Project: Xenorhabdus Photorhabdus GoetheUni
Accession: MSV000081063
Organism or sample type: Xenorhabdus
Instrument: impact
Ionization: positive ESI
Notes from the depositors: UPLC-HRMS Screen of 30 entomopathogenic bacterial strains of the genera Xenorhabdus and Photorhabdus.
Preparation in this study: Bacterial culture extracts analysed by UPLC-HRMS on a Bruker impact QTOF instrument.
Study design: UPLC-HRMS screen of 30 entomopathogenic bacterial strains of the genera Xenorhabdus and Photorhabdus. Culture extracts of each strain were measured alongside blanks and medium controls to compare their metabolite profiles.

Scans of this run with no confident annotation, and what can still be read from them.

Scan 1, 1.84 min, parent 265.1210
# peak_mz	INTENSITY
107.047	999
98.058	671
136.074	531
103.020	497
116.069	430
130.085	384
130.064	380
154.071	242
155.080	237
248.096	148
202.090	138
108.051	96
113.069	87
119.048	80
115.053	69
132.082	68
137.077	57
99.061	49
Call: Likely formula C10H20N2O4S ([M+H]+, ion C10H21N2O4S+). Class: Carboxylic acids and derivatives.
Peak assignments: 98.058 C5H8NO+; 103.020 C4H7OS+; 107.047 C7H7O+; 113.069 C5H9N2O+; 115.053 C9H7+; 116.069 C5H10NO2+; 119.048 C8H7O+; 130.064 C9H8N+; 130.085 C6H12NO2+; 132.082 C6H14NS+; 136.074 C8H10NO+; 155.080 C7H11N2O2+

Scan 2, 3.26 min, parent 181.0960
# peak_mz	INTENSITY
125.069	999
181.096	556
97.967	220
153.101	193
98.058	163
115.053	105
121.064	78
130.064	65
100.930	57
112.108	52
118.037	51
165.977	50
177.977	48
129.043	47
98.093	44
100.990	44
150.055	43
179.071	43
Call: Tentative composition C9H13N2O2+.
Peak assignments: 98.058 C5H8NO+; 121.064 C8H9O+; 125.069 C6H9N2O+; 129.043 C8H5N2+; 150.055 C8H8NO2+; 153.101 C8H13N2O+; 181.096 C9H13N2O2+ precursor

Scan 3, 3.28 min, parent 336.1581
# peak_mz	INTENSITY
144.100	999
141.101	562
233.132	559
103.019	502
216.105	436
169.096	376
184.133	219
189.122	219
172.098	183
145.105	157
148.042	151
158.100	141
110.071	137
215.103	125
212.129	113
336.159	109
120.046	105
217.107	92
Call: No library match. Ranked ion formulas (unconfirmed): C13H26N3O5S+ 0.30.

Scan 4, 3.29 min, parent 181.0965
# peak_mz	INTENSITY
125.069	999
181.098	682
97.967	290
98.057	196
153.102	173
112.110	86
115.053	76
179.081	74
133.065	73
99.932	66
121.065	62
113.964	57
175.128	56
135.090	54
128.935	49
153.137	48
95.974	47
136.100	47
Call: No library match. Ranked ion formulas (unconfirmed): C9H13N2O2+ 0.80. The first would be C9H12N2O2 as [M+H]+. Assuming C9H13N2O2+: assigned ions: 153.102 C8H13N2O+, 135.090 C8H11N2+, 125.069 C6H9N2O+, 121.065 C8H9O+, 98.057 C5H8NO+. Mass differences fit CO to 153.102.

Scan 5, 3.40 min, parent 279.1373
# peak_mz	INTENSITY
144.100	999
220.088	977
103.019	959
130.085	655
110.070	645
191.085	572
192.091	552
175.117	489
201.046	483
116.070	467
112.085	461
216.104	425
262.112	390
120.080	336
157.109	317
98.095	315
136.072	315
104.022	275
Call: Tentative composition C11H23N2O4S+. A better scan would help confirm this.
Peak assignments: 98.095 C6H12N+; 103.019 C4H7OS+; 116.070 C5H10NO2+; 120.080 C8H10N+; 130.085 C6H12NO2+; 144.100 C7H14NO2+; 191.085 C7H15N2O2S+; 216.104 C10H18NO2S+

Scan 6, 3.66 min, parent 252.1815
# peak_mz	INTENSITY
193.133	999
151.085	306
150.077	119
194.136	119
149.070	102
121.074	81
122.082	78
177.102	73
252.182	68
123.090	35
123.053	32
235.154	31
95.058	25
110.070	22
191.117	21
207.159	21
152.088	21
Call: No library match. No formula scored well.

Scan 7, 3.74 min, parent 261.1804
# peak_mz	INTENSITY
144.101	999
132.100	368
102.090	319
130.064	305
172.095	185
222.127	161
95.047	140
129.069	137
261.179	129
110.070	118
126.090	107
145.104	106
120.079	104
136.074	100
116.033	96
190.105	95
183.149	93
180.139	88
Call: Likely formula C12H24N2O4 ([M+H]+, ion C12H25N2O4+). Class: Carboxylic acids and derivatives.
Peak assignments: 95.047 C6H7O+; 102.090 C5H12NO+; 116.033 C4H6NO3+; 120.079 C8H10N+; 126.090 C7H12NO+; 129.069 C10H9+; 130.064 C9H8N+; 132.100 C6H14NO2+; 136.074 C8H10NO+; 144.101 C7H14NO2+; 172.095 C8H14NO3+; 183.149 C10H19N2O+; 190.105 C8H16NO4+; 261.179 C12H25N2O4+ precursor

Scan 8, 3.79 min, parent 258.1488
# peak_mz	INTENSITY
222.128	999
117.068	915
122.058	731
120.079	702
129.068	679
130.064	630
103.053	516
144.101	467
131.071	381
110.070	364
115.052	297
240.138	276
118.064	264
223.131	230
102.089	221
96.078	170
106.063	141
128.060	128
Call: Likely formula C16H19NO2 ([M+H]+, ion C16H20NO2+).
Peak assignments: 96.078 C6H10N+; 102.089 C5H12NO+; 103.053 C8H7+; 106.063 C7H8N+; 115.052 C9H7+; 117.068 C9H9+; 118.064 C8H8N+; 120.079 C8H10N+; 122.058 C7H8NO+; 129.068 C10H9+; 130.064 C9H8N+; 144.101 C7H14NO2+; 222.128 C16H16N+; 240.138 C16H18NO+
Possible structures for C16H19NO2 [M+H]+ (probability): 2-[[(2R)-2-hydroxy-2-phenylethyl]amino]-1-phenylethanol, OC(CNCC(O)c1ccccc1)c1ccccc1, p=38%; 2-(2-phenoxyethylamino)-1-phenylethanol, OC(CNCCOc1ccccc1)c1ccccc1, p=4%; something else, p=58%

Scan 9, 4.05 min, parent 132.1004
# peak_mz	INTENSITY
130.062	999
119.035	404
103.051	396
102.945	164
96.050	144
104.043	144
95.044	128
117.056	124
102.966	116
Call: Tentative composition C6H14NO2+. Some main peaks are unassigned, so the spectrum may be mixed.

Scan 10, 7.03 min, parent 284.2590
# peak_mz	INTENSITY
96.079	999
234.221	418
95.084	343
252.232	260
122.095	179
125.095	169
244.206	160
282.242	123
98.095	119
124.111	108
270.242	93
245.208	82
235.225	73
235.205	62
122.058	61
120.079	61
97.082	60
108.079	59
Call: Likely formula C17H33NO2 ([M+H]+, ion C17H34NO2+).
Peak assignments: 95.084 C7H11+; 96.079 C6H10N+; 98.095 C6H12N+; 108.079 C7H10N+; 120.079 C8H10N+; 122.095 C8H12N+; 124.111 C8H14N+; 125.095 C8H13O+; 234.221 C16H28N+; 235.205 C16H27O+; 252.232 C16H30NO+; 270.242 C16H32NO2+

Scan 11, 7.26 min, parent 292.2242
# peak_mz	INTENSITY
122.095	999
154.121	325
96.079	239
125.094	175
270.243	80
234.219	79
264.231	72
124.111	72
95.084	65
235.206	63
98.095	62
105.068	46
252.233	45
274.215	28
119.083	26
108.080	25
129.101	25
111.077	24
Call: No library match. Ranked ion formulas (unconfirmed): C18H30NO2+ 0.87. The first would be C18H29NO2 as [M+H]+. Assuming C18H30NO2+: fragment formulas: 264.231 C17H30NO+, 234.219 C16H28N+, 154.121 C9H16NO+, 125.094 C8H13O+, 124.111 C8H14N+, 122.095 C8H12N+, 105.068 C8H9+, 98.095 C6H12N+, 96.079 C6H10N+, 95.084 C7H11+.

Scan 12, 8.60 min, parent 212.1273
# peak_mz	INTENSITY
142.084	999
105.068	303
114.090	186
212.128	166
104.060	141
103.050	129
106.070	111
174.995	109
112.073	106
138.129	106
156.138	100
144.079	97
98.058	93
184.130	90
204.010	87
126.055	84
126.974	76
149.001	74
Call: Tentative composition C11H18NO3+.
Peak assignments: 98.058 C5H8NO+; 105.068 C8H9+; 112.073 C6H10NO+; 114.090 C6H12NO+; 126.055 C6H8NO2+; 142.084 C7H12NO2+; 144.079 C10H10N+; 156.138 C9H18NO+; 184.130 C10H18NO2+; 212.128 C11H18NO3+ precursor

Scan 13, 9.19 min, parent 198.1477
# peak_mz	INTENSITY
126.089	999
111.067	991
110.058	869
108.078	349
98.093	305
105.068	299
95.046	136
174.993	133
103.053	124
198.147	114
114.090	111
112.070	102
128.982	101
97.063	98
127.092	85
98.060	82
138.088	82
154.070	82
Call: Likely formula C11H19NO2 ([M+H]+, ion C11H20NO2+).
Peak assignments: 97.063 C6H9O+; 98.060 C5H8NO+; 103.053 C8H7+; 105.068 C8H9+; 108.078 C7H10N+; 110.058 C6H8NO+; 114.090 C6H12NO+; 126.089 C7H12NO+; 198.147 C11H20NO2+ precursor

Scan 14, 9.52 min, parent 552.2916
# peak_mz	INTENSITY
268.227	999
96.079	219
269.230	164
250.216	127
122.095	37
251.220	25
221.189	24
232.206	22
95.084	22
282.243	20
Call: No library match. Ranked ion formulas (unconfirmed): C32H42NO7+ 0.13.

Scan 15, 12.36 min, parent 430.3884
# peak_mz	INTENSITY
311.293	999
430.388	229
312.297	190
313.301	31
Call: Tentatively bis(2-hydroxyethyl)-methyl-(2-octadecanoyloxyethyl)azanium, CCCCCCCCCCCCCCCCCC(=O)OCC[N+](C)(CCO)CCO or a related isomer (C25H52NO4, [M]+).
Peak assignments: 311.293 C20H39O2+; 430.388 C25H52NO4+ precursor
Possible structures (probability): bis(2-hydroxyethyl)-methyl-(2-octadecanoyloxyethyl)azanium, CCCCCCCCCCCCCCCCCC(=O)OCC[N+](C)(CCO)CCO as [M]+, p=62%; 2-(2-prop-2-enoxyethoxy)ethyl octadecanoate, C=CCOCCOCCOC(=O)CCCCCCCCCCCCCCCCC as [M+NH4]+, p=4%; 2-[2-[2-(methylamino)ethoxy]ethoxy]ethyl octadecanoate, CCCCCCCCCCCCCCCCCC(=O)OCCOCCOCCNC as [M+H]+, p=3%; something else, p=31%

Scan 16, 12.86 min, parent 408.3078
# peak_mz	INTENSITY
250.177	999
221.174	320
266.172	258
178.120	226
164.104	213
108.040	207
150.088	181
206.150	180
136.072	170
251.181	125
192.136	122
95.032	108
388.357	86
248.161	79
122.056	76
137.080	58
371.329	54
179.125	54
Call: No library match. Ranked ion formulas (unconfirmed): C24H42NO4+ 0.65. Assuming C24H42NO4+: main product ions: 266.172 C15H24NO3+, 250.177 C15H24NO2+, 248.161 C15H22NO2+, 221.174 C11H25O4+, 206.150 C13H20NO+, 192.136 C12H18NO+, 178.120 C11H16NO+, 164.104 C10H14NO+, 137.080 C5H13O4+, 95.032 C2H7O4+.

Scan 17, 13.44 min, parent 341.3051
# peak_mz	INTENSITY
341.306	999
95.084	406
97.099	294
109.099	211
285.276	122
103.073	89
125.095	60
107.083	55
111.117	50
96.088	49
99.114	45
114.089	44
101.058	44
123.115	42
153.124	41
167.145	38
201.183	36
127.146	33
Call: Likely the lipid MG 18:0 (C21H42O4, [M+H-H2O]+).
Peak assignments: 95.084 C7H11+; 97.099 C7H13+; 99.114 C7H15+; 101.058 C5H9O2+; 103.073 C5H11O2+; 107.083 C8H11+; 109.099 C8H13+; 111.117 C8H15+; 123.115 C9H15+; 125.095 C8H13O+; 127.146 C9H19+; 153.124 C10H17O+; 201.183 C12H25O2+; 285.276 C18H37O2+; 341.306 C21H41O3+ precursor

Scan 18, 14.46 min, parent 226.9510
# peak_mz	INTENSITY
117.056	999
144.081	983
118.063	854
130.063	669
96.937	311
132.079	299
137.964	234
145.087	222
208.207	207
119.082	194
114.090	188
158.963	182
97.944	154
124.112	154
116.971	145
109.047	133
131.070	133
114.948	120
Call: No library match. No formula scored well.

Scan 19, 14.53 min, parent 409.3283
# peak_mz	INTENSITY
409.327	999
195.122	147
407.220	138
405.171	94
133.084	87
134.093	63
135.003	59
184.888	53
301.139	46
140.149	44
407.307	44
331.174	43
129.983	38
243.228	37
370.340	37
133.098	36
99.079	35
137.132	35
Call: Tentative composition C23H46NaO4+. Another ion of the same compound would help confirm this.

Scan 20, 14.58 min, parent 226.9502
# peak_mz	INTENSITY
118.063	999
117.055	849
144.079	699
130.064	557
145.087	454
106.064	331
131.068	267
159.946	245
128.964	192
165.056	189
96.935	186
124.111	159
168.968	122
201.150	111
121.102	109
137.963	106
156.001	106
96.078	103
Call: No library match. No formula scored well.

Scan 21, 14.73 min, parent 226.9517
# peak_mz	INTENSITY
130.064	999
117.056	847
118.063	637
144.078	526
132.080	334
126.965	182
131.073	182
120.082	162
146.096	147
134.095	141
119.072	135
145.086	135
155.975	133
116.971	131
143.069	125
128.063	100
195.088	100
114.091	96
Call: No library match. No formula scored well.

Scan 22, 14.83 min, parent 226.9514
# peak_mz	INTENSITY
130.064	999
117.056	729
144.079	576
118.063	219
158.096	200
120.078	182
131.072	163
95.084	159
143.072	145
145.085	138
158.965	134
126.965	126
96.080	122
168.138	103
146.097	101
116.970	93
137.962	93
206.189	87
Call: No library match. No formula scored well.
